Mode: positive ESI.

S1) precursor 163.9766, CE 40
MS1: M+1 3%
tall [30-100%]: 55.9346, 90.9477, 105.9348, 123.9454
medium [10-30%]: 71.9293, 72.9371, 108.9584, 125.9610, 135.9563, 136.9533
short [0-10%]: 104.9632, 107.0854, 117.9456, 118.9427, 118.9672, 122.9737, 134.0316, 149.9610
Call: Likely inorganic or metal-containing ion. Retention time: 7.8 min.

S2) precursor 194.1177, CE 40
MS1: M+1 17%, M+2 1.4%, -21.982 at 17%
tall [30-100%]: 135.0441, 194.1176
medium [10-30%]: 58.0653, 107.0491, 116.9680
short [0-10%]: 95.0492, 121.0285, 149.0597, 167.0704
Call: Losses from the precursor: C3H9N to 135.0441. Tentatively (4-carboxyphenyl)methyl-trimethylazanium, C[N+](C)(C)Cc1ccc(C(=O)O)cc1 (C11H16NO2, [M]+). Retention time: 7.9 min.
Possible structures for C11H16NO2 [M]+ (probability): (4-carboxyphenyl)methyl-trimethylazanium, C[N+](C)(C)Cc1ccc(C(=O)O)cc1: 0.56 | (3-carboxyphenyl)methyl-trimethylazanium, C[N+](C)(C)Cc1cccc(C(=O)O)c1: 0.06 | something else: 0.38

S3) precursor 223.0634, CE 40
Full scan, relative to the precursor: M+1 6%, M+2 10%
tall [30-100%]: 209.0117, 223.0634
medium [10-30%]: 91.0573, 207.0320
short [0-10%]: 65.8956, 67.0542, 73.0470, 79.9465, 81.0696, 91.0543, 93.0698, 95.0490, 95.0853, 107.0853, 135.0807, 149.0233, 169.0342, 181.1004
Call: Low-mass fragments fit 135.0807 C9H11O+, 107.0853 C8H11+, 95.0853 C7H11+, 93.0698 C7H9+, 91.0543 C7H7+, 81.0696 C6H9+, 67.0542 C5H7+. Often a marker: 91.0543 (benzyl or tropylium); isomers are possible. No formula scored well. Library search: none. Retention time: 7.9 min.

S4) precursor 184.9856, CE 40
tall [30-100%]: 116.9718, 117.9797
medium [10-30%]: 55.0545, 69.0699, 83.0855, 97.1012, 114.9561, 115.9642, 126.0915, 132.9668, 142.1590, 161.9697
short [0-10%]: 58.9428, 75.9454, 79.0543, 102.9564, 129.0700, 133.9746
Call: Likely inorganic or metal-containing ion. This scan alone may not settle the call. The spectrum may be mixed. Retention time: 7.9 min.

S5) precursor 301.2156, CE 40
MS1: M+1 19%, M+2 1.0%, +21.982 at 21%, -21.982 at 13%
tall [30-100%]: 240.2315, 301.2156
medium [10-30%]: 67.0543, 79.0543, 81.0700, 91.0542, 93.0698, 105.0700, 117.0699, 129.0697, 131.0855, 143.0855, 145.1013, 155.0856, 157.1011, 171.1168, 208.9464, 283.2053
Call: Losses from the precursor: H2O to 283.2053. Ion formula C20H29O2+; adduct and structure open. Retention time: 7.9 min.

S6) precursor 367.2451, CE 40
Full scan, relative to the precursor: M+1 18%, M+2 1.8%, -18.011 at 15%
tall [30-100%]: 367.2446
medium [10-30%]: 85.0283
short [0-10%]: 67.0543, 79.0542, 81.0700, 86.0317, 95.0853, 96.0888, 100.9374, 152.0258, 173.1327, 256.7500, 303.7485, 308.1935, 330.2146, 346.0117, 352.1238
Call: Tentative composition C19H36NaO5+. This scan alone may not settle the call. Retention time: 7.9 min.
Possible structures for C19H36O5 [M+Na]+ (probability): bempedoic acid, CC(C)(CCCCCC(O)CCCCCC(C)(C)C(=O)O)C(=O)O: 0.35 | something else: 0.65

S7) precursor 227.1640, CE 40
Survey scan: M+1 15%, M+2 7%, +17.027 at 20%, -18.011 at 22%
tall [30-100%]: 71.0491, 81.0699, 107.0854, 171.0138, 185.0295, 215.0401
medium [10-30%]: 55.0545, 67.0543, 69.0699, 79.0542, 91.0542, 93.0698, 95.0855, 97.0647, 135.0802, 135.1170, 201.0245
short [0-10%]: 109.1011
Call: C13H23O3+; most likely C13H22O3 as [M+H]+. No structure assigned. Retention time: 7.9 min.

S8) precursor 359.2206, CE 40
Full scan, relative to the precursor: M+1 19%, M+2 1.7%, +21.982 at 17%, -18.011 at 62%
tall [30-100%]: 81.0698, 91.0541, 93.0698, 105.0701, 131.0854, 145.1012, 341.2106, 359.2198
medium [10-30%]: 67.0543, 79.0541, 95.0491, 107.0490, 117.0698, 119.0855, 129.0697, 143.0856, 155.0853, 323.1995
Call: Losses from the precursor: H2O to 341.2106, 2 H2O to 323.1995. C22H31O4+; most likely C22H30O4 as [M+H]+. No structure assigned. Retention time: 7.9 min.
Possible structures for C22H30O4 [M+H]+ (probability): Canrenoic acid, CC12CCC(=O)C=C1C=CC1C2CCC2(C)C1CCC2(O)CCC(=O)O: 0.19 | something else: 0.81

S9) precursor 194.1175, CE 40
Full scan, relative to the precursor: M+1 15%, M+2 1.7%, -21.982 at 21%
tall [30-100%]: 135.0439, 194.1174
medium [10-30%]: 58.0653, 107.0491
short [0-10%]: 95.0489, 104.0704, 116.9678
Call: Losses from the precursor: C3H9N to 135.0439. Tentatively (4-carboxyphenyl)methyl-trimethylazanium, C[N+](C)(C)Cc1ccc(C(=O)O)cc1 (C11H16NO2, [M]+). Retention time: 7.9 min.
Possible structures for C11H16NO2 [M]+ (probability): (4-carboxyphenyl)methyl-trimethylazanium, C[N+](C)(C)Cc1ccc(C(=O)O)cc1: 0.57 | (3-carboxyphenyl)methyl-trimethylazanium, C[N+](C)(C)Cc1cccc(C(=O)O)c1: 0.06 | something else: 0.37

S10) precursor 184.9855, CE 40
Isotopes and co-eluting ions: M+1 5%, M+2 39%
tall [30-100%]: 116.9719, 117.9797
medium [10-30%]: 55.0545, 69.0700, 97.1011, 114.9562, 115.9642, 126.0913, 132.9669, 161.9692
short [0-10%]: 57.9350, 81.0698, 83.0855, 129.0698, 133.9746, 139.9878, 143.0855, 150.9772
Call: Likely inorganic or metal-containing ion. This scan alone may not settle the call. Retention time: 8.0 min.

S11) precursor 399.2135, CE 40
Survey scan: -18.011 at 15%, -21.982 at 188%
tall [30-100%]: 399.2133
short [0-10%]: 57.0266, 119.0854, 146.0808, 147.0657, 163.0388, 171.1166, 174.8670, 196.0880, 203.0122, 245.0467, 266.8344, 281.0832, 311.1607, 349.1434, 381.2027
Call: Losses from the precursor: H2O to 381.2027. Tentative composition C22H32NaO5+. Retention time: 8.0 min.

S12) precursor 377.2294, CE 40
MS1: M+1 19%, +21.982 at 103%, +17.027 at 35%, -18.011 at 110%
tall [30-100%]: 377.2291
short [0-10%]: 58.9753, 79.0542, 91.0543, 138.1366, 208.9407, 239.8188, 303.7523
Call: Tentative composition C20H34NaO5+. This scan alone may not settle the call. Retention time: 8.0 min.

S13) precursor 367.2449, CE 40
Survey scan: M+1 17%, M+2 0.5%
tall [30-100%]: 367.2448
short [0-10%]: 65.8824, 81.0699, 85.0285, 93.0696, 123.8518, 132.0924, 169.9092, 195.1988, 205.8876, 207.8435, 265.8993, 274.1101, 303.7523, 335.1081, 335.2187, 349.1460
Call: Losses from the precursor: CH4O to 335.2187. Tentative composition C19H36NaO5+. This scan alone may not settle the call. Retention time: 8.0 min.

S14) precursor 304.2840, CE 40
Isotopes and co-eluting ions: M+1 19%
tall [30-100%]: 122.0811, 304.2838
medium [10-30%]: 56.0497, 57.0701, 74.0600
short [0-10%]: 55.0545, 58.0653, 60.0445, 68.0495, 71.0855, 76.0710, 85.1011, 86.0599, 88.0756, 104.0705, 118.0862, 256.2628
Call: [M+H]+ of C17H37NO3; a weak lead is N,N-bis(2-hydroxyethyl)tridecan-1-amine oxide, CCCCCCCCCCCCC[N+]([O-])(CCO)CCO or something close to it. Retention time: 8.0 min.
Possible structures for C17H37NO3 [M+H]+ (probability): N,N-bis(2-hydroxyethyl)tridecan-1-amine oxide, CCCCCCCCCCCCC[N+]([O-])(CCO)CCO: 0.51 | CCCCCCCCCCCC(C)[N+]([O-])(CCO)CCO (in silico): 0.03 | something else: 0.46

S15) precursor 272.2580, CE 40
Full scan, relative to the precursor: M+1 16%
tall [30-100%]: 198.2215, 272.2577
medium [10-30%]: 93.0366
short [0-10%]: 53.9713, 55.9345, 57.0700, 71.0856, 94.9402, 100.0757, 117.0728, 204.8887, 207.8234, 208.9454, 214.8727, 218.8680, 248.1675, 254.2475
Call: Losses from the precursor: H2O to 254.2475. C16H34NO2+; most likely C16H33NO2 as [M+H]+. No structure assigned. Retention time: 8.0 min.

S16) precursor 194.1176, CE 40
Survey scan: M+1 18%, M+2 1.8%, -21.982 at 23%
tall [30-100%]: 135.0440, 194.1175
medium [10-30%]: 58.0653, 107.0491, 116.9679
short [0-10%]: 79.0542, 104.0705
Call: Losses from the precursor: C3H9N to 135.0440. Tentatively (4-carboxyphenyl)methyl-trimethylazanium, C[N+](C)(C)Cc1ccc(C(=O)O)cc1 (C11H16NO2, [M]+). Retention time: 8.0 min.
Possible structures for C11H16NO2 [M]+ (probability): (4-carboxyphenyl)methyl-trimethylazanium, C[N+](C)(C)Cc1ccc(C(=O)O)cc1: 0.56 | (3-carboxyphenyl)methyl-trimethylazanium, C[N+](C)(C)Cc1cccc(C(=O)O)c1: 0.06 | something else: 0.38

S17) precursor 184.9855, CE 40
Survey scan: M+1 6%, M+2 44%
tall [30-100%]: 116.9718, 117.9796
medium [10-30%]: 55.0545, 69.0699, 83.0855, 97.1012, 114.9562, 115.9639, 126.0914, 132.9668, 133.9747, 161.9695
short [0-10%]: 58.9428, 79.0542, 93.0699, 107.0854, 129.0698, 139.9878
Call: Likely inorganic or metal-containing ion. Retention time: 8.1 min.

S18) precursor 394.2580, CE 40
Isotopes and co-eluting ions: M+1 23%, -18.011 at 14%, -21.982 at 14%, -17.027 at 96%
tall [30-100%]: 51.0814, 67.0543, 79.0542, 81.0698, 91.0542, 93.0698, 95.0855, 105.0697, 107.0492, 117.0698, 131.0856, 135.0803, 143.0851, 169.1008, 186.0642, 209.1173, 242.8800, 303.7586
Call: Tentative composition C22H36NO5+. Retention time: 8.1 min.

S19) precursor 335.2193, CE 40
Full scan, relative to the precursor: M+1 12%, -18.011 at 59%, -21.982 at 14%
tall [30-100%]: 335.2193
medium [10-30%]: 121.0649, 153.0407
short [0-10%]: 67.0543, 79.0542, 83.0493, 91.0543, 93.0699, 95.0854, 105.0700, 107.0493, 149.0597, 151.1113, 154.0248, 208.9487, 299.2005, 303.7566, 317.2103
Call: Losses from the precursor: H2O to 317.2103. Low-mass fragments fit 121.0649 C8H9O+, 107.0493 C7H7O+, 105.0700 C8H9+, 93.0699 C7H9+, 91.0543 C7H7+, 83.0493 C5H7O+, 79.0542 C6H7+, 67.0543 C5H7+. Often a marker: 91.0543 (benzyl or tropylium); isomers are possible. No formula scored well. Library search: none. Retention time: 8.1 min.

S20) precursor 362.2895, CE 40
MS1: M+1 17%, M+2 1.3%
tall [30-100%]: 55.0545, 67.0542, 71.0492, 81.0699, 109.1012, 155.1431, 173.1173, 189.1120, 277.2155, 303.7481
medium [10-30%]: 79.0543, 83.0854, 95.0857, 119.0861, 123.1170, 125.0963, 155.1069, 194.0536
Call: A weak lead: FA 19:1;O3, C19H36O5, [M+NH4]+. Retention time: 8.1 min.

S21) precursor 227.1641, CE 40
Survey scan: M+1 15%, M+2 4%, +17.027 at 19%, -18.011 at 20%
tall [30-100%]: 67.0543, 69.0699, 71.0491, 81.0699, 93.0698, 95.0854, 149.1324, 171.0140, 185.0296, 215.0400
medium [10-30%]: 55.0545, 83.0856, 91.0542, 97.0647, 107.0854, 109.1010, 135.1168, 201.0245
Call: C13H23O3+; most likely C13H22O3 as [M+H]+. No structure assigned. Retention time: 8.1 min.

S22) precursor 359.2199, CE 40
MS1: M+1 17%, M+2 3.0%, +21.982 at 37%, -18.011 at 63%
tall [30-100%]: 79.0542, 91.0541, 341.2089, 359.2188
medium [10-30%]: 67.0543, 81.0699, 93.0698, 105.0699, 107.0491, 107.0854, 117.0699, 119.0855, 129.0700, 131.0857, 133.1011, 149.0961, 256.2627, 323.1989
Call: Losses from the precursor: H2O to 341.2089, 2 H2O to 323.1989. Low-mass fragments fit 131.0857 C10H11+, 107.0491 C7H7O+, 105.0699 C8H9+, 93.0698 C7H9+, 91.0541 C7H7+, 81.0699 C6H9+, 79.0542 C6H7+, 67.0543 C5H7+. Often a marker: 91.0541 (benzyl or tropylium); isomers are possible. No formula scored well. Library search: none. Retention time: 8.1 min.

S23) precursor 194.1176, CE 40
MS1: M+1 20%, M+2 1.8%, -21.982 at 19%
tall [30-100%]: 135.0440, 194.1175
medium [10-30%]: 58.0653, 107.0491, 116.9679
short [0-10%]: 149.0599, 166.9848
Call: Losses from the precursor: C3H9N to 135.0440. Tentatively (4-carboxyphenyl)methyl-trimethylazanium, C[N+](C)(C)Cc1ccc(C(=O)O)cc1 (C11H16NO2, [M]+). Retention time: 8.1 min.
Possible structures for C11H16NO2 [M]+ (probability): (4-carboxyphenyl)methyl-trimethylazanium, C[N+](C)(C)Cc1ccc(C(=O)O)cc1: 0.56 | (3-carboxyphenyl)methyl-trimethylazanium, C[N+](C)(C)Cc1cccc(C(=O)O)c1: 0.06 | something else: 0.38

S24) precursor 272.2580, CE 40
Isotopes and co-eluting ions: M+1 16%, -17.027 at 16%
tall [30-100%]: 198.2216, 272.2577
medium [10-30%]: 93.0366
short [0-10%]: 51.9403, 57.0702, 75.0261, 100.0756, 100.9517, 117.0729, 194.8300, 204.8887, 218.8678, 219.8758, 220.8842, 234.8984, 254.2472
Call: Losses from the precursor: H2O to 254.2472. Tentative composition C16H34NO2+. This spectrum alone may not be enough to confirm it. Retention time: 8.1 min.

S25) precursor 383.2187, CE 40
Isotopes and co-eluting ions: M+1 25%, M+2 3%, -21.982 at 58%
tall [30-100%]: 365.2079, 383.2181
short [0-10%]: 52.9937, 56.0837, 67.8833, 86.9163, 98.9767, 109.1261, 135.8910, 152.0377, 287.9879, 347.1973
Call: Losses from the precursor: H2O to 365.2079, 2 H2O to 347.1973. A weak lead: FA 19:1;O3, C19H36O5, [M+K]+. Another ion of the same compound would help confirm this. Retention time: 8.1 min.

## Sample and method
Organism: Homo sapiens
Acquired on: Thermo Q Exactive HF-X Orbitrap
Run details: treatment: beta-glucan; method: reversed phase C18, positive mode; material: monocytes (cultured cells); chromatography: Reversed phase; ACQUITY UPLC BEH C18 (100 x 2.1mm,1.7um); sample source: Cultured cells
Dataset: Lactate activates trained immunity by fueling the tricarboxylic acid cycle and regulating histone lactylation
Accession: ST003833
